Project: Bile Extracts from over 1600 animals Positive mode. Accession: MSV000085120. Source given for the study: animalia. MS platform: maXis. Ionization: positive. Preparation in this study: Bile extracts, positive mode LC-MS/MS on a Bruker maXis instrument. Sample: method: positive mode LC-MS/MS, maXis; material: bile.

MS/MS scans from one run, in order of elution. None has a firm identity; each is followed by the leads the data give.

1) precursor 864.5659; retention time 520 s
146.9810	39	C2H5NaO4P+
184.0725	100
542.4916	49
543.4896	18
613.4800	12
614.4774	12
666.4783	58	C36H70NNaO6P+
667.4895	30
681.5077	13
717.4130	20
725.5589	41
726.5629	34
737.4702	18
777.4871	11
Result: Tentative composition C46H84NNaO10P+. This ion alone may not settle the call.

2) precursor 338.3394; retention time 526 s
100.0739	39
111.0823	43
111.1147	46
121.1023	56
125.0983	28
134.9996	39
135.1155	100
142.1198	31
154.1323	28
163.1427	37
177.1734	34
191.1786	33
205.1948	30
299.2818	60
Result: Tentative composition C22H44NO+. This scan alone may not settle the call. Much of the strong signal is not assigned to this ion.

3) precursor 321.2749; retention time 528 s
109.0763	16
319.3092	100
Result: Tentative composition C19H38NaO2+. This ion alone may not settle the call. Much of the strong signal is not assigned to this ion.

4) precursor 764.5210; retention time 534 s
146.9823	28
184.0732	100
185.0782	7
542.4895	11
543.4974	4	C33H67O5+
559.4587	6
581.4483	17
582.4557	5
666.4828	11	C38H69NO6P+ loss of C5H6O2
705.4449	10	C40H66O8P+ loss of C3H9N
725.5486	4
725.5723	5
Result: Tentative composition C43H75NO8P+.

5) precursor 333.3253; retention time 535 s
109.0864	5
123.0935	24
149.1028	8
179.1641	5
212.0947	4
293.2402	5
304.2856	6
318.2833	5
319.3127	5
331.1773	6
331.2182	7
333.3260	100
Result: Tentative composition C22H41N2+. This scan alone may not settle the call.

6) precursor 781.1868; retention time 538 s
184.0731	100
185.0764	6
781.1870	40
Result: Likely siloxane background ion. This scan alone may not settle the call.

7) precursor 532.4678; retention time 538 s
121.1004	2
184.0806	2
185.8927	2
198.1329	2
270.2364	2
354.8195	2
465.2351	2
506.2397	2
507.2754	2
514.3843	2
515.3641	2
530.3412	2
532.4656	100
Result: The ion is C32H63NNaO3+. This ion alone may not settle the call.

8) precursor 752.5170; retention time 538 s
146.9814	30
184.0736	100
185.0767	6
547.4686	10	C35H63O4+
569.4529	13
570.4565	7
666.4789	4
693.4398	9
694.4443	5	C38H65NO8P+ loss of C4H10
752.5224	11	C42H75NO8P+ (precursor)
Result: Tentative composition C42H75NO8P+.
